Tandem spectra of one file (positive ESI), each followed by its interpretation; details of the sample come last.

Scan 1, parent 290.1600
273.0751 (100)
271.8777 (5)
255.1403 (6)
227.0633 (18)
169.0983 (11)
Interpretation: The ion is C13H24NO6+. A better scan would help confirm this. Some main peaks are unassigned, so the spectrum may be mixed. It comes off at 3.2 min.

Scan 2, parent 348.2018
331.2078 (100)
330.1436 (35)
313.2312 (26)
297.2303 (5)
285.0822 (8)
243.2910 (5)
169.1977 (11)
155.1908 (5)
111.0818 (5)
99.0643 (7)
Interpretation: Tentative composition C16H30NO7+. A better scan would help confirm this. Some main peaks are unassigned, so the spectrum may be mixed. It comes off at 3.3 min.

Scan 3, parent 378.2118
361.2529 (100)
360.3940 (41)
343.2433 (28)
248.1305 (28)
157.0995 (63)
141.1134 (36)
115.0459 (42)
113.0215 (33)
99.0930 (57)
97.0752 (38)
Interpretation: Tentative composition C17H32NO8+. A better scan would help confirm this. Some main peaks are unassigned, so the spectrum may be mixed. It comes off at 3.3 min.

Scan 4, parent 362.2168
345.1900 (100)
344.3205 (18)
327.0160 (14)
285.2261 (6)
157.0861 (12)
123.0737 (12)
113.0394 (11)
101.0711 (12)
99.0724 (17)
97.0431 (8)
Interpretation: Likely formula C17H28O7 ([M+NH4]+, ion C17H32NO7+). A better scan would help confirm this. It comes off at 3.4 min.
Peaks: 345.1900 C17H29O7+ loss of NH3; 157.0861 C8H13O3+; 113.0394 C9H5+

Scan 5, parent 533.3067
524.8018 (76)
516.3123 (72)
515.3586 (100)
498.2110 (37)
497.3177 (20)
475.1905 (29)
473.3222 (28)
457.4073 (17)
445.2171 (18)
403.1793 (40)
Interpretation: Tentative composition C25H45N2O10+. Another ion of the same compound would help confirm this. Some main peaks are unassigned, so the spectrum may be mixed. It comes off at 3.4 min.

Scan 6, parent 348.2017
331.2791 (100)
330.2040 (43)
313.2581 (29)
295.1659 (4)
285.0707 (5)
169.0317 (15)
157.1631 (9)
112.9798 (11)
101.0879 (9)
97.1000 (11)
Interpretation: Tentative composition C16H30NO7+. A better scan would help confirm this. Some main peaks are unassigned, so the spectrum may be mixed. It comes off at 3.7 min.

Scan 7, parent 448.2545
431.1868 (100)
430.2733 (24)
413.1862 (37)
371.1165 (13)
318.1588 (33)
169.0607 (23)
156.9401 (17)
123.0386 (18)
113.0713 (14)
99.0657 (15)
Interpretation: Small ions: 169.0607 C7H9N2O3+, 113.0713 C5H9N2O+. It comes off at 3.7 min.

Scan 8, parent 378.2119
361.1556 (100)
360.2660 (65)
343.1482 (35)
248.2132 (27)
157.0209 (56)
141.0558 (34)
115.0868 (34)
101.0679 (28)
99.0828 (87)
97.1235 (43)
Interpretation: Small ions: 115.0868 C5H11N2O+. It comes off at 3.8 min.

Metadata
Instrument: LTQ Velos ETD
Method: LC-MS/MS lipidomics positive mode
Run type: blank
Dataset: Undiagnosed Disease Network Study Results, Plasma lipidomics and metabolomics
